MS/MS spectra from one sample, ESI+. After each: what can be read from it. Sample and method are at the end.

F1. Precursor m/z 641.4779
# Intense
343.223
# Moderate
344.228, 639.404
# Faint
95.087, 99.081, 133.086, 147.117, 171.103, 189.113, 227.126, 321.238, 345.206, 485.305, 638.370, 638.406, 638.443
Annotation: Tentative composition C40H65O6+. Much of the strong signal is not assigned to this ion. Eluted at 478 s.

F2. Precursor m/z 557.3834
# Intense
555.364
# Moderate
95.083, 107.085 [C8H11+], 109.103 [C8H13+], 131.086 [C10H11+], 135.116 [C10H15+], 149.096 [C10H13O+], 149.134 [C11H17+], 191.178 [C14H23+], 203.179 [C15H23+], 227.126 [C12H19O4+], 233.153 [C15H21O2+], 247.167, 261.145, 437.343 [C30H45O2+], 554.328, 555.857, 557.380 [C34H53O6+ precursor]
# Faint
123.043 [C7H7O2+], 133.100, 187.152, 203.144 [C14H19O+], 204.184, 207.102 [C12H15O3+], 221.152 [C14H21O2+], 279.153, 335.221 [C20H31O4+], 438.343
Annotation: Tentative composition C34H53O6+. (p = 0.57). Eluted at 521 s.
Possible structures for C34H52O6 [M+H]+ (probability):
  0.10 CC(=O)OC1CCC2(C)C(CCC3(C)C2CC(OC(C)=O)C24OC(=O)C5(CCC(C)(C)CC52)CCC34C)C1(C)C
  0.05 Hederagenin diacetate, CC(=O)OCC1(C)C(OC(C)=O)CCC2(C)C1CCC1(C)C2CC=C2C3CC(C)(C)CCC3(C(=O)O)CCC21C
  0.85 other

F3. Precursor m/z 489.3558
# Intense
233.115 [C12H18NaO3+]
# Moderate
184.888, 234.118, 489.351 [C28H50NaO5+ precursor]
# Faint
97.067, 132.986, 429.302 [C25H42NaO4+], 487.363
Annotation: Ion C28H50NaO5+, likely [M+Na]+ of C28H50O5; structure open. This scan alone may not settle the call. (p = 0.90). Eluted at 585 s.

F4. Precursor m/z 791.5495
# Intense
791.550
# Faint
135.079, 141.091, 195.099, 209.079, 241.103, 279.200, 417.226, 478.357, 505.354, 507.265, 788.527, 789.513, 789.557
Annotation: The ion is C40H80NaO13+. This ion alone may not settle the call. Eluted at 565 s.

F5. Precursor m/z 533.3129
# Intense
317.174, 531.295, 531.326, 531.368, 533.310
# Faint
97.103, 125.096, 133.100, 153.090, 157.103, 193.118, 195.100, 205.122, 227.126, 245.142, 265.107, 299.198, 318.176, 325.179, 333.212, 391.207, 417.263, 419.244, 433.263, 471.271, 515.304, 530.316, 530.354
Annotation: Tentative composition C30H45O8+. This ion alone may not settle the call. Eluted at 412 s.

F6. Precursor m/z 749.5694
# Intense
357.280 [C24H37O2+]
# Moderate
358.281, 746.470, 747.481
# Faint
135.114, 147.116 [C11H15+], 175.147 [C13H19+], 195.135, 339.267 [C24H35O+], 341.212 [C22H29O3+], 355.256
Annotation: Tentative composition C48H77O6+. (p = 0.52). Eluted at 551 s.

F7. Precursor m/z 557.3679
# Intense
557.368 [C28H54NaO9+ precursor]
# Moderate
319.135 [C12H24NaO8+]
# Faint
95.086 [C7H11+], 109.101 [C8H13+], 111.045 [C6H7O2+], 119.087 [C9H11+], 123.040 [C5H8NaO2+], 145.100, 151.074 [C7H12NaO2+], 157.095, 163.108 [C9H16NaO+], 181.081, 189.051, 197.081, 209.111, 233.116, 261.147, 265.144, 275.108, 281.177 [C16H25O4+], 311.297 [C20H39O2+], 333.201, 499.361, 500.364, 554.374, 555.378
Annotation: Tentatively CCCCCCCCCCCCCCCC(=O)OCCOCCOCCOCCOCCOCC(=O)O or a related isomer (C28H54O9, [M+Na]+). This scan alone may not settle the call. (p = 0.67). Eluted at 533 s.
Possible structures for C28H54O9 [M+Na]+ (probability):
  0.67 CCCCCCCCCCCCCCCC(=O)OCCOCCOCCOCCOCCOCC(=O)O
  0.33 other

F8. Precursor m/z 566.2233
# Intense
303.087 [C16H15O6+]
# Moderate
283.151 [C22H19+], 304.089, 317.100 [C17H17O6+]
# Faint
123.043 [C7H7O2+], 139.037, 151.040 [C8H7O3+], 152.042, 167.068, 181.047, 193.048 [C10H9O4+], 261.076 [C14H13O5+], 265.138, 281.133 [C22H17+], 283.115 [C21H15O+], 307.116, 307.151, 309.130 [C23H17O+], 323.142 [C24H19O+], 325.161 [C24H21O+], 385.126 [C21H21O7+], 401.123 [C21H21O8+], 563.177
Annotation: Tentative composition C27H36NO12+. (p = 0.68). Eluted at 203 s.

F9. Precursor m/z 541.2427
# Intense
541.242 [C28H38NaO9+ precursor]
# Moderate
481.221 [C26H34NaO7+], 538.343, 539.313
# Faint
93.071 [C7H9+], 107.086 [C8H11+], 123.083, 125.097 [C8H13O+], 127.110, 133.101 [C10H13+], 139.075 [C8H11O2+], 140.067, 145.100, 155.108 [C9H15O2+], 157.102 [C12H13+], 165.090, 184.076, 209.118 [C12H17O3+], 387.206 [C19H31O8+], 437.231, 438.235, 443.193, 463.212, 479.266, 482.220, 523.238 [C28H36NaO8+], 524.233, 538.276
Annotation: Tentative composition C28H38NaO9+. (p = 0.54). Eluted at 315 s.

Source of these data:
Species: Homo sapiens
MS platform: maXis
Preparation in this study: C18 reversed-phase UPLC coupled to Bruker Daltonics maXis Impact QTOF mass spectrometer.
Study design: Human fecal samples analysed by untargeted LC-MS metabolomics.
This injection: method: C18 reversed-phase UPLC, Bruker maXis Impact QTOF; material: feces
Study: ONR - Human- QTOF
Accession: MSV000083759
